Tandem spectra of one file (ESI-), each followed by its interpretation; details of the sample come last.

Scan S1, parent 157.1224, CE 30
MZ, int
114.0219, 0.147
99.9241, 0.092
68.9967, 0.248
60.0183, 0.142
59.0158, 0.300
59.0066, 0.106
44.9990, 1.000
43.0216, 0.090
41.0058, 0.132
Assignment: Tentative composition C9H17O2-. A better scan would help confirm this. Much of the strong signal is not assigned to this ion. The spectrum may be mixed. tR 0.7 min.

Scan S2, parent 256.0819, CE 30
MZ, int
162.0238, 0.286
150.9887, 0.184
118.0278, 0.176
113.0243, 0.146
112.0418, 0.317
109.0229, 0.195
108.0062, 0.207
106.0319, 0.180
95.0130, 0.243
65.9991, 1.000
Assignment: Ion C11H14NO6-, likely [M-H]- of C11H15NO6; structure open. A better scan would help confirm this. The spectrum may be mixed. tR 0.7 min.
Peak assignments: m/z 65.9991 C3NO- loss of C8H14O5; m/z 95.0130 C5H3O2- loss of C6H11NO4; m/z 113.0243 C5H5O3- loss of C6H9NO3

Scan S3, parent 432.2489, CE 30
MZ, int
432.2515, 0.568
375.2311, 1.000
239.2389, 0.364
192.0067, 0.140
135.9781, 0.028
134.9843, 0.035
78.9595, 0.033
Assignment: Ion C21H39NO6P-, likely [M-H]- of C21H40NO6P; structure open. tR 0.7 min.
Ranked candidates for C21H40NO6P [M-H]-: CCCCCCCCCCCCCCC=COCC(O)COP(=O)(O)OCC#N (in silico): 0.14; other: 0.86
Peak assignments: m/z 192.0067 C5H7NO5P-; m/z 239.2389 C16H31O- loss of C5H8NO5P; m/z 375.2311 C19H36O5P- loss of C2H3NO; m/z 432.2515 C21H39NO6P- precursor

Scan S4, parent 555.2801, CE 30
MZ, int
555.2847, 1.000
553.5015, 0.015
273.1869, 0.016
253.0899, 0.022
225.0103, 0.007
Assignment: Tentative composition C25H47O11S-. A better scan would help confirm this. tR 0.7 min.
Peak assignments: m/z 253.0899 C13H17O3S-; m/z 273.1869 C18H25O2-; m/z 555.2847 C25H47O11S- precursor

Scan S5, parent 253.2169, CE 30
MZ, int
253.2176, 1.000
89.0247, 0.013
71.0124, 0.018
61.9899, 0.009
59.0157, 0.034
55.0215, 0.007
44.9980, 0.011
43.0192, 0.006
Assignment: Composition C16H29O2-; not identified further. A better scan would help confirm this. tR 0.8 min.

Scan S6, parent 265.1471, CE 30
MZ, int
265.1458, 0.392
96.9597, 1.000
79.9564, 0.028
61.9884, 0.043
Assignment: [M-H]- of C12H26O4S; probably Dodecyl sulfate, CCCCCCCCCCCCOS(=O)(=O)O or a near isomer. Class: Organic sulfuric acids and derivatives. tR 0.8 min.
Ranked candidates for C12H26O4S [M-H]-: Dodecyl sulfate, CCCCCCCCCCCCOS(=O)(=O)O: 0.90; other: 0.10
Peak assignments: m/z 96.9597 HO4S- loss of C12H24; m/z 265.1458 C12H25O4S- precursor

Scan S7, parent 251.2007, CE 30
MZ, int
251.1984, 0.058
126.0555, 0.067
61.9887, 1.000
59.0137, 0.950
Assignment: Tentative composition C16H27O2-. A better scan would help confirm this. Much of the strong signal is not assigned to this ion. The spectrum may be mixed. tR 0.8 min.

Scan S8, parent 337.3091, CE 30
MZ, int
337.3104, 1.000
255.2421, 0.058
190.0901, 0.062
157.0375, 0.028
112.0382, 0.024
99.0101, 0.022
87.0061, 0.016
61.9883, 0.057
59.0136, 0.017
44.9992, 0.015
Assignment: Tentative composition C22H41O2-. A better scan would help confirm this. tR 0.8 min.

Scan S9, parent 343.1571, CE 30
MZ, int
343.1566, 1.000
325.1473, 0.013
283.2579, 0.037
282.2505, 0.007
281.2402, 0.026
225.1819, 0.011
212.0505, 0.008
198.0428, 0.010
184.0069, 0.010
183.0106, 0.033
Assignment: Mass differences fit H2O to 325.1473. tR 0.8 min.

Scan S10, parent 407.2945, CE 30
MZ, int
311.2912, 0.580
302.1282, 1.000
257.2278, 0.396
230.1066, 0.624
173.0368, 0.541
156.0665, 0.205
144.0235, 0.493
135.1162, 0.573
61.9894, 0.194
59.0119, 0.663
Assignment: Tentative composition C28H39O2-. A better scan would help confirm this. Much of the strong signal is not assigned to this ion. tR 0.8 min.

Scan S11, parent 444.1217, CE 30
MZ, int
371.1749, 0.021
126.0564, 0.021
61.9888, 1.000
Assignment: Tentative formulas, best first: C21H22N3O6S- (80% of fragment height). tR 0.8 min.

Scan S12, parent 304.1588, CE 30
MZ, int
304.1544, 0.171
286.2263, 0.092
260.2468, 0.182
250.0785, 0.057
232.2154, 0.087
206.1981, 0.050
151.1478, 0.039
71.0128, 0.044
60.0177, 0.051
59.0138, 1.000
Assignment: Tentative formulas, best first: C14H26NO4S- (38% of fragment height). Fragments with one fitting formula: 59.0138 C2H3O2-. The spectrum may be mixed. tR 0.8 min.

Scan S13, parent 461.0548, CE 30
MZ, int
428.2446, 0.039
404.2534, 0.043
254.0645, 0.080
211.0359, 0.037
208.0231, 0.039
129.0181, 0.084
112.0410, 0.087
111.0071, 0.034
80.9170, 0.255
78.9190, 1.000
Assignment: Reads as inorganic or metal-containing ion. A better scan would help confirm this. tR 0.8 min.

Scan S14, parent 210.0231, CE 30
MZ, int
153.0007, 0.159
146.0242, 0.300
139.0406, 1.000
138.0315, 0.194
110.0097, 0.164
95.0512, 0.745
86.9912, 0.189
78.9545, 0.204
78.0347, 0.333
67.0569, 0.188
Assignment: Tentative composition C9H8NO3S-. A better scan would help confirm this. tR 0.8 min.
Peak assignments: m/z 78.0347 C5H4N- loss of C4H4O3S; m/z 86.9912 C3H3OS- loss of C6H5NO2; m/z 138.0315 C7H6O3-•; m/z 139.0406 C7H7O3- loss of C2HNS; m/z 153.0007 C7H5O2S- loss of C2H3NO

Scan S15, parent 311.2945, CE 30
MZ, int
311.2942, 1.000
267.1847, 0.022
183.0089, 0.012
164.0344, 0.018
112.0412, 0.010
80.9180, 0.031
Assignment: Composition C20H39O2-; not identified further. tR 0.8 min.

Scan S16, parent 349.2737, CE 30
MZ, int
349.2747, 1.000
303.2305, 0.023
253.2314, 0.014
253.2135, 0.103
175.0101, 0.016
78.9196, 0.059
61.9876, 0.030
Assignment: Composition C22H37O3-; not identified further. This ion alone may not settle the call. tR 0.8 min.

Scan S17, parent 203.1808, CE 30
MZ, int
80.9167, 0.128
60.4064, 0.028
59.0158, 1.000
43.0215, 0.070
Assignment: Tentative composition C15H23-. Possibly formed in the source. Much of the strong signal is not assigned to this ion. tR 0.8 min.

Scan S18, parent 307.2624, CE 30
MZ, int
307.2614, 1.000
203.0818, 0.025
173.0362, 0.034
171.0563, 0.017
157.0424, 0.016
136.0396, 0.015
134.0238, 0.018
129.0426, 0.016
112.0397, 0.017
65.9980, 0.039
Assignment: No annotation. tR 0.8 min.

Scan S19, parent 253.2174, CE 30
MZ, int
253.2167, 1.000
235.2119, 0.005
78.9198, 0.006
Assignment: Tentative composition C16H29O2-. A better scan would help confirm this. tR 0.8 min.

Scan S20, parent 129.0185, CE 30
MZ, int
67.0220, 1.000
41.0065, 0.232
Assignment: Composition C5H5O4-; not identified further. A better scan would help confirm this. Much of the strong signal is not assigned to this ion. tR 0.8 min.

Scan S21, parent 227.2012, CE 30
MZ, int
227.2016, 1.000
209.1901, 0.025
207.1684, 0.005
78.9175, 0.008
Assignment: Ion C14H27O2-, likely [M-H]- of C14H28O2; structure open. Class: Fatty Acyls. tR 0.8 min.
Peak assignments: m/z 209.1901 C14H25O- loss of H2O; m/z 227.2016 C14H27O2- precursor

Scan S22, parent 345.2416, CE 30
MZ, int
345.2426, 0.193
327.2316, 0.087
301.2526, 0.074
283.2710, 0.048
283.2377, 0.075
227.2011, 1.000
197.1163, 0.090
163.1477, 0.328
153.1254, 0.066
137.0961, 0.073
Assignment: Tentative composition C22H33O3-. A better scan would help confirm this. tR 0.8 min.
Peak assignments: m/z 137.0961 C9H13O-; m/z 227.2011 C14H27O2- loss of C8H6O; m/z 301.2526 C21H33O- loss of CO2; m/z 327.2316 C22H31O2- loss of H2O; m/z 345.2426 C22H33O3- precursor

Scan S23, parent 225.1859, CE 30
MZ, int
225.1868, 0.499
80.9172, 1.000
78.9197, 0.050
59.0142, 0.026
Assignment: Tentative composition C14H25O2-. A better scan would help confirm this. Much of the strong signal is not assigned to this ion. tR 0.9 min.

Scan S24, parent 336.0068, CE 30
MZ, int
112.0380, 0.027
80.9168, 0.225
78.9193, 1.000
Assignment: Reads as inorganic or metal-containing ion. tR 0.9 min.

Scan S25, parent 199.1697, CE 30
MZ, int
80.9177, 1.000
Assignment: Tentative composition C12H23O2-. A better scan would help confirm this. Much of the strong signal is not assigned to this ion. tR 0.9 min.

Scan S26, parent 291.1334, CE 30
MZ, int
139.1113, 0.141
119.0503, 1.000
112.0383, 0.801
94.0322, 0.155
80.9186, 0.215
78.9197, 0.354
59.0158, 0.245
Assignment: Tentative composition C15H19N2O4-. Much of the strong signal is not assigned to this ion. tR 0.9 min.

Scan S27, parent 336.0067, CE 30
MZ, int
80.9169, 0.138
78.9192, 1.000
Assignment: Reads as inorganic or metal-containing ion. A better scan would help confirm this. tR 0.9 min.

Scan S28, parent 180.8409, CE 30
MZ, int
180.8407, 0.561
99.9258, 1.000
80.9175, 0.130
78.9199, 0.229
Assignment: Reads as inorganic or metal-containing ion. tR 0.9 min.

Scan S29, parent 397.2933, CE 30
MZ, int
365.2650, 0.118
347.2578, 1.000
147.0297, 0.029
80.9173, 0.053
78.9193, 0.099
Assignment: Tentative formulas, best first: C23H41O5- (57% of fragment height). tR 0.9 min.

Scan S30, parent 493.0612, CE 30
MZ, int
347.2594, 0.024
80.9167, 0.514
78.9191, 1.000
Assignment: Reads as inorganic or metal-containing ion. tR 0.9 min.

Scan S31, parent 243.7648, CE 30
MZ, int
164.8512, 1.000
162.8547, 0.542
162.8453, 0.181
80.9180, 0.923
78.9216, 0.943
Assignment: Reads as inorganic or metal-containing ion. tR 0.9 min.

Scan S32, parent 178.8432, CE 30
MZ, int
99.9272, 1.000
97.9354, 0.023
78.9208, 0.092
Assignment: Reads as inorganic or metal-containing ion. tR 0.9 min.

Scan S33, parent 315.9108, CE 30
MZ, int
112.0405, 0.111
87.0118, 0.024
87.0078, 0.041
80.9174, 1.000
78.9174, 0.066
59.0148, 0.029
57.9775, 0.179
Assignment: Reads as inorganic or metal-containing ion. The spectrum may be mixed. tR 0.9 min.

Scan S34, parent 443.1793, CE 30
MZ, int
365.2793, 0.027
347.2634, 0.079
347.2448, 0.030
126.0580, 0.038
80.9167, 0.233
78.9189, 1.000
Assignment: Tentative composition C22H36BrO4-. tR 0.9 min.
Peak assignments: m/z 78.9189 Br-

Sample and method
Study organism: Galaxea fascicularis, Clavularia inflata
MS platform: ABI Sciex 6600 TripleTOF
Preparation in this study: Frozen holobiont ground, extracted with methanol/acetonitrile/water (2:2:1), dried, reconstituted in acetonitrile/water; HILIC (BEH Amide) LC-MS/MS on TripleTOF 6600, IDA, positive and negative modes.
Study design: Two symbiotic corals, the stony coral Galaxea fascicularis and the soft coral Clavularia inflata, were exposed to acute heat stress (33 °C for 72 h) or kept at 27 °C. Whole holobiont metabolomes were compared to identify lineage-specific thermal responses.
Material: whole coral holobiont
Method: HILIC, negative mode
Treatment: heat stress (33 °C)
Time: 72 h
Title: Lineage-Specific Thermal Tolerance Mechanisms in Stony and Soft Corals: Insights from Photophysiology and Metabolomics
